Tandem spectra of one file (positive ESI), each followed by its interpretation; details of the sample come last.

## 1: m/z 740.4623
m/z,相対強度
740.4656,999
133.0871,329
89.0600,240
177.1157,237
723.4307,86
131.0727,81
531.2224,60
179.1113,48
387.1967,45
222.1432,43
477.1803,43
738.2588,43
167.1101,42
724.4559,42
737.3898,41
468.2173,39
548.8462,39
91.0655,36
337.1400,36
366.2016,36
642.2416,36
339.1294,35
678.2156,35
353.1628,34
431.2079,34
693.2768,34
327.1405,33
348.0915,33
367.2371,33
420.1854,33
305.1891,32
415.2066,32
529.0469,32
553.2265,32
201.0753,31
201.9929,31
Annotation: Tentative composition C32H70NO17+. Confidence 0.75. Observed at 209 s.
Annotated peaks: 740.4656 C32H70NO17+ (precursor); 723.4307 C32H67O17+ loss of NH3; 348.0915 C13H18NO10+; 339.1294 C13H23O10+; 337.1400 C21H21O4+; 305.1891 C22H25O+; 201.0753 C9H13O5+; 133.0871 C6H13O3+; 89.0600 C4H9O2+

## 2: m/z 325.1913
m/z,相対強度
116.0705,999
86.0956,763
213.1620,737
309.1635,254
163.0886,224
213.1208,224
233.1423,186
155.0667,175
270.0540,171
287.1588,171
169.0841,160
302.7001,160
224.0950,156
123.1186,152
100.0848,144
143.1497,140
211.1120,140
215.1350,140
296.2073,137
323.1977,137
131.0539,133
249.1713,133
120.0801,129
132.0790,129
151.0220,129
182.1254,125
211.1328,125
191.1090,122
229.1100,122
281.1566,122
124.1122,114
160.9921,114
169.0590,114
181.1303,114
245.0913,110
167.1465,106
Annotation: By mass alone: 116.0705 C5H10NO2+, 86.0956 C5H12N+. Commonly read as 86.0956 (leucine or isoleucine immonium), though other structures fit. Observed at 151 s.

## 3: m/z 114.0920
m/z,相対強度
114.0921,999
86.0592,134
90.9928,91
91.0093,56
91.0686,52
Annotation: Tentative composition C6H12NO+. Observed at 194 s.

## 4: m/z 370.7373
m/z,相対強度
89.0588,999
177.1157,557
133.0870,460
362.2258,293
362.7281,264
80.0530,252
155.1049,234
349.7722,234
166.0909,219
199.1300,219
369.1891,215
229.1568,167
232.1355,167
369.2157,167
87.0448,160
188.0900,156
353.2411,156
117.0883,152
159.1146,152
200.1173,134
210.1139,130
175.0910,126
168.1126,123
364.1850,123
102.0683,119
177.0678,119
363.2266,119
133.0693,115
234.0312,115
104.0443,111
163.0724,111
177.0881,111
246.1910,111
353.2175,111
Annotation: By mass alone: 89.0588 C4H9O2+, 87.0448 C4H7O2+. Commonly read as 89.0588 (polyethylene glycol unit), though other structures fit. Observed at 208 s.

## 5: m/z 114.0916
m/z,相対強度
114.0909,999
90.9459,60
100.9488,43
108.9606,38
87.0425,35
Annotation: Tentative composition C6H12NO+. Observed at 147 s.

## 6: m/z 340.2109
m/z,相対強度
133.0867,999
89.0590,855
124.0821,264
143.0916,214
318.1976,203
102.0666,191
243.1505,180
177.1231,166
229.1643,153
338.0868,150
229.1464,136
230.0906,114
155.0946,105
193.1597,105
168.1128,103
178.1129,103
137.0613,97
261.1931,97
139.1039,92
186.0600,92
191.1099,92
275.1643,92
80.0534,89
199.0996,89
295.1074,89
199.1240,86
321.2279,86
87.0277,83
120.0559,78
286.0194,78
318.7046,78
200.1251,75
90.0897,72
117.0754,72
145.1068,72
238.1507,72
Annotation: By mass alone: 90.0897 C4H12NO+, 89.0590 C4H9O2+. Commonly read as 89.0590 (polyethylene glycol unit), though other structures fit. Observed at 202 s.

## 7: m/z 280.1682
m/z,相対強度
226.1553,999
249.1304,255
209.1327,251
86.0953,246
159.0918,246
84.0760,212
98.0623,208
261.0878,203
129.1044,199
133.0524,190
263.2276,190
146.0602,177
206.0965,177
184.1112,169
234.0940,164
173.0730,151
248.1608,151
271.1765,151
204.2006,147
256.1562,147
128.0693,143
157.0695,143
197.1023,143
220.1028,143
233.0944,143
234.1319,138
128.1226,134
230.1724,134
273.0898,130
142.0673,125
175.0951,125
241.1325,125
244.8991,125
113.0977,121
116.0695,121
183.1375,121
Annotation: By mass alone: 116.0695 C5H10NO2+, 113.0977 C7H13O+, 86.0953 C5H12N+. Commonly read as 86.0953 (leucine or isoleucine immonium), though other structures fit. Observed at 152 s.

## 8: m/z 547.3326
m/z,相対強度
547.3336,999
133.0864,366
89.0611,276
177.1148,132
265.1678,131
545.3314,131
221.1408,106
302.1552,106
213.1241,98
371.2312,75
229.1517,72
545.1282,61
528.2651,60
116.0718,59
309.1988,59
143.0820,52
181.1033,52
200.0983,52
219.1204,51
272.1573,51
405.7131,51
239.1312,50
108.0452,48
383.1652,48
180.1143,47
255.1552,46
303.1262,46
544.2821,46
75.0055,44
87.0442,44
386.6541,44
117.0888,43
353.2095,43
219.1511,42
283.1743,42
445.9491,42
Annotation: The ion is C24H51O13+. Another ion of the same compound would help confirm this. Observed at 184 s.

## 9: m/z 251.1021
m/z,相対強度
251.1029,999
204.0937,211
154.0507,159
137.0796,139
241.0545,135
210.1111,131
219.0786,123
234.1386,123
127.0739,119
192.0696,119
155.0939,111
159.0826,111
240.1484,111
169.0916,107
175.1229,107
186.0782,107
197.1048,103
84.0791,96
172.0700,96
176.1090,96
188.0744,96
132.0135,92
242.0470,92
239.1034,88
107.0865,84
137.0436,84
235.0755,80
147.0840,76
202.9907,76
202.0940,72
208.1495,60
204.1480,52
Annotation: The ion is C10H16N2NaO4+. Another ion of the same compound would help confirm this. Observed at 105 s.

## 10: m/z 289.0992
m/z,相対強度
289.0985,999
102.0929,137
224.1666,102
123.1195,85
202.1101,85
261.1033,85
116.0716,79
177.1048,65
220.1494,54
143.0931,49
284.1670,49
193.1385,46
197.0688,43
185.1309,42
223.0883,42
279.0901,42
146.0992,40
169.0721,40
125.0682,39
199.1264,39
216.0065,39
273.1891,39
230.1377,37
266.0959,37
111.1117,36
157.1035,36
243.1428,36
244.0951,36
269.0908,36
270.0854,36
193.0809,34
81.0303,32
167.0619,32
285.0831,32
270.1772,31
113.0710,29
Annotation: Losses from the precursor: HF to 269.0908, CO to 261.1033. By mass alone: 116.0716 C5H10NO2+, 102.0929 C5H12NO+. Observed at 157 s.

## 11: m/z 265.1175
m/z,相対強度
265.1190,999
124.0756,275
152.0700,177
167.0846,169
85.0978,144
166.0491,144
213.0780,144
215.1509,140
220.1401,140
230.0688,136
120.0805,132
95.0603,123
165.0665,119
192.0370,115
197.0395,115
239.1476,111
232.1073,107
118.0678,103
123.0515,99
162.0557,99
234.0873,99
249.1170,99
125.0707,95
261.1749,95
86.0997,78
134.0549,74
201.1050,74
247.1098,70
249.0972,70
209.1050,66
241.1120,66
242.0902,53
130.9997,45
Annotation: Candidate ion formulas, none certain: C13H17N2O4+, score 0.51. The first would be C13H16N2O4 as [M+H]+. If C13H17N2O4+: peaks explained: 247.1098 C13H15N2O3+, 166.0491 C8H8NO3+, 165.0665 C8H9N2O2+, 162.0557 C9H8NO2+, 152.0700 C8H10NO2+, 125.0707 C6H9N2O+, 124.0756 C7H10NO+, 120.0805 C8H10N+, 95.0603 C5H7N2+. Observed at 132 s.

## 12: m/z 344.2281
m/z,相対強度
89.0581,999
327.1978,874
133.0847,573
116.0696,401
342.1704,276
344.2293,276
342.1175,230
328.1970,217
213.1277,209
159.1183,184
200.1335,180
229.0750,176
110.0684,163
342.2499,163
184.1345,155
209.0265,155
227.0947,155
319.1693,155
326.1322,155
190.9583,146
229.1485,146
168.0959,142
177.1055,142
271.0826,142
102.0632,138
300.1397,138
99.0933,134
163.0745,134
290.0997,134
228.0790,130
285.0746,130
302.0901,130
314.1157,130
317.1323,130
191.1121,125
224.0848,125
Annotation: Tentative composition C14H34NO8+. Observed at 143 s.

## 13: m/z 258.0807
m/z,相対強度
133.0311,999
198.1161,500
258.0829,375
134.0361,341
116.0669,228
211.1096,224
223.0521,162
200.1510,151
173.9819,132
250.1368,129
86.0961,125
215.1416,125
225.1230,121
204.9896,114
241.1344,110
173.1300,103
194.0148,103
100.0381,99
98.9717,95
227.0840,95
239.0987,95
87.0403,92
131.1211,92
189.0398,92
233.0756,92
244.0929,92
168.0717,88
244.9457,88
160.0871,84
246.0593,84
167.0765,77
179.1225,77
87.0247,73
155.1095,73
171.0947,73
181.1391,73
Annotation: By mass alone: 86.0961 C5H12N+. Observed at 106 s.

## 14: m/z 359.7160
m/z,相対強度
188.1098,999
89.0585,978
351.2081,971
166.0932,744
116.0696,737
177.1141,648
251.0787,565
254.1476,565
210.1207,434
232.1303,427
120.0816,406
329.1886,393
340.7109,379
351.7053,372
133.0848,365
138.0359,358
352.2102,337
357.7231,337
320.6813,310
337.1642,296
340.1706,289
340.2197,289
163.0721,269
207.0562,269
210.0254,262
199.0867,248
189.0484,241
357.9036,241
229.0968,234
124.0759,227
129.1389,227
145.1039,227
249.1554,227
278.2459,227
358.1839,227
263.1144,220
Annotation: By mass alone: 129.1389 C7H17N2+, 116.0696 C5H10NO2+, 89.0585 C4H9O2+. Commonly read as 89.0585 (polyethylene glycol unit), though other structures fit. Observed at 202 s.

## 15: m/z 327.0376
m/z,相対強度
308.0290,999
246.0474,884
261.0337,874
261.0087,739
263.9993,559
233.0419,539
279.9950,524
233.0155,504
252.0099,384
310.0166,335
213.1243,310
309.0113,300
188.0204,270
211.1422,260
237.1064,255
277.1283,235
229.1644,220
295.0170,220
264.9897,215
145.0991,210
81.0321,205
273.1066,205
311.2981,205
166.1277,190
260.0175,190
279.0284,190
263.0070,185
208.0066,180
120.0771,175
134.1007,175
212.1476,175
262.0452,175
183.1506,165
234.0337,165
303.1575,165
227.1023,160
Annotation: Unknown. Observed at 129 s.

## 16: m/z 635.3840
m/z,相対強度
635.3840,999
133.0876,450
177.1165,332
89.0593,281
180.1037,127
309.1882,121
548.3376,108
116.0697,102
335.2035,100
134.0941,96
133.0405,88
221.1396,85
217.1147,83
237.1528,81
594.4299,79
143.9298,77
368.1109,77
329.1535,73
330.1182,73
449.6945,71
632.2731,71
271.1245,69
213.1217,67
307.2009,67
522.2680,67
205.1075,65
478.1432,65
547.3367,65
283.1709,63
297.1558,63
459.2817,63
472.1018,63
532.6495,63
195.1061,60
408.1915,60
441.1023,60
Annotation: The ion is C28H59O15+. Another ion of the same compound would help confirm this. Observed at 196 s.

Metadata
Organism or sample type: Mus musculus
MS platform: maXis
Preparation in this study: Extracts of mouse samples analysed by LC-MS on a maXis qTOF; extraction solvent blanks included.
Model: MUP-uPA
Data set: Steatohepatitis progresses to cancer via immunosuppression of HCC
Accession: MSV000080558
